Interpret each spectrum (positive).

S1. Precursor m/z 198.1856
66.034 39 C4H4N+
69.070 41 C5H9+
74.097 50 C4H12N+
81.070 71 C6H9+
83.086 51 C6H11+
86.060 34 C4H8NO+
90.977 75
95.086 49 C7H11+
100.076 37 C5H10NO+ (loss of C7H14)
118.040 47
121.102 45 C9H13+ (loss of C3H11NO)
128.107 34 C7H14NO+ (loss of C5H10)
135.117 37 C10H15+ (loss of C2H9NO)
136.051 30
158.154 30 C9H20NO+ (loss of C3H4)
159.067 78
160.074 39
163.148 62 C12H19+ (loss of H2O + NH3)
171.092 57
172.076 100
181.159 29 C12H21O+ (loss of NH3)
198.186 58 C12H24NO+ precursor
ID: Likely formula C12H23NO ([M+H]+, ion C12H24NO+). tR 7.1 min.

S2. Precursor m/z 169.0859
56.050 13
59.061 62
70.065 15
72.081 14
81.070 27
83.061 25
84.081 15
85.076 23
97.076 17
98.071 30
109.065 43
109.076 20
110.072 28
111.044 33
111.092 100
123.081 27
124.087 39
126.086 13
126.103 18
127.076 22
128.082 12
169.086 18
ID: Mass differences fit C2H2O to 127.076, CH2O2 to 123.081, C2H4O2 to 109.065. Low-mass fragments fit 128.082 C5H10N3O+, 127.076 C7H11O2+, 124.087 C6H10N3+, 123.081 C8H11O+, 111.092 C6H11N2+, 111.044 C6H7O2+, 110.072 C5H8N3+, 109.076 C6H9N2+, 109.065 C7H9O+, 98.071 C4H8N3+, 97.076 C5H9N2+, 81.070 C6H9+, 59.061 C2H7N2+. Commonly read as 110.072 (histidine immonium), though other structures fit. tR 7.1 min.

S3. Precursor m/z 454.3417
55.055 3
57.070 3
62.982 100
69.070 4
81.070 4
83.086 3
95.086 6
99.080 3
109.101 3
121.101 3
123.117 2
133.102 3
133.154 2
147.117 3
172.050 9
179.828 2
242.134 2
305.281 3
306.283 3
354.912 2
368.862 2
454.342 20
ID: Ion formula probably C28H44N3O2+. This scan alone may not settle the call. Some main peaks are unassigned, so the spectrum may be mixed. tR 7.1 min.

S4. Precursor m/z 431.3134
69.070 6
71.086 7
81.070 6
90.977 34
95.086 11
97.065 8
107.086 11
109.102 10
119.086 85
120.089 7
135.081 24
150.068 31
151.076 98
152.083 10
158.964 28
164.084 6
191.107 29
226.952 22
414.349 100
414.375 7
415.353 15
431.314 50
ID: Low-mass fragments fit 135.081 C9H11O+, 119.086 C9H11+, 109.102 C8H13+, 107.086 C8H11+, 97.065 C6H9O+, 95.086 C7H11+, 81.070 C6H9+, 71.086 C5H11+, 69.070 C5H9+. tR 7.2 min.

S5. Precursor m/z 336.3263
55.055 17 C4H7+
57.070 37 C4H9+
67.055 15 C5H7+
69.070 33 C5H9+
71.086 9 C5H11+
74.097 10 C4H12N+
81.070 24 C6H9+
83.086 28 C6H11+
95.086 28 C7H11+
97.065 15 C6H9O+
97.101 23 C7H13+
101.060 12
109.101 19 C8H13+
111.117 8 C8H15+
115.076 6
121.101 7 C9H13+
123.081 10 C8H11O+
123.117 8 C9H15+
184.889 10
194.191 16 C13H24N+
224.165 9
336.326 100 C22H42NO+ precursor
ID: Likely the lipid FA 18:2 amide of isobutylamine (C22H41NO, [M+H]+). tR 7.2 min.

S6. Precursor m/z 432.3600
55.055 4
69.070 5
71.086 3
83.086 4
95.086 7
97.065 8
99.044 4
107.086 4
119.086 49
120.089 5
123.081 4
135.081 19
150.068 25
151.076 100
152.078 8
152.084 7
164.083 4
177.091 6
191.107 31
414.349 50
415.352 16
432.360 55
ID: Mass differences fit H2O to 414.349. Low-mass fragments fit 151.076 C9H11O2+, 135.081 C9H11O+, 119.086 C9H11+, 97.065 C6H9O+, 95.086 C7H11+, 69.070 C5H9+. Formula candidates: C26H46N3O2+, score 0.49. tR 7.2 min.

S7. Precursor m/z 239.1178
71.086 2
73.029 3
83.086 4
89.060 9
90.977 6
95.086 3 C7H11+
109.101 3
118.065 6 C8H8N+
121.101 6
123.081 14 C8H11O+
133.086 3
135.117 4
146.060 31 C9H8NO+ (loss of C6H7N)
147.068 17 C9H9NO+•
158.060 3 C10H8NO+ (loss of C5H7N)
160.076 5 C10H10NO+ (loss of C5H5N)
198.091 7 C13H12NO+ (loss of C2H3N)
198.222 3
200.093 3
211.123 7 C14H15N2+ (loss of CO)
224.095 6 C14H12N2O+•
239.118 100 C15H15N2O+ precursor
ID: Likely formula C15H14N2O ([M+H]+, ion C15H15N2O+). This scan alone may not settle the call. tR 7.2 min.
Candidates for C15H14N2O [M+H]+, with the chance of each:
9% 1-methyl-3-(pyridin-4-ylmethyl)-3H-indol-2-one, CN1C(=O)C(Cc2ccncc2)c2ccccc21
3% 1-methyl-3-(pyridin-3-ylmethyl)-3H-indol-2-one, CN1C(=O)C(Cc2cccnc2)c2ccccc21
88% not listed

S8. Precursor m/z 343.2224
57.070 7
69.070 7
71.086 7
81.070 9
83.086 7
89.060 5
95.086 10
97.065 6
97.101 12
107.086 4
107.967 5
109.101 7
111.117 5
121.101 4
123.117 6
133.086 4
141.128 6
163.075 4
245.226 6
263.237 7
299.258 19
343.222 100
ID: Low-mass fragments fit 141.128 C9H17O+, 133.086 C6H13O3+, 123.117 C9H15+, 121.101 C9H13+, 111.117 C8H15+, 109.101 C8H13+, 107.086 C8H11+, 97.101 C7H13+, 97.065 C6H9O+, 95.086 C7H11+, 89.060 C4H9O2+, 83.086 C6H11+, 81.070 C6H9+, 71.086 C5H11+, 69.070 C5H9+, 57.070 C4H9+. Commonly read as 133.086 (polyethylene glycol unit), 89.060 (polyethylene glycol unit), though other structures fit. tR 7.2 min.

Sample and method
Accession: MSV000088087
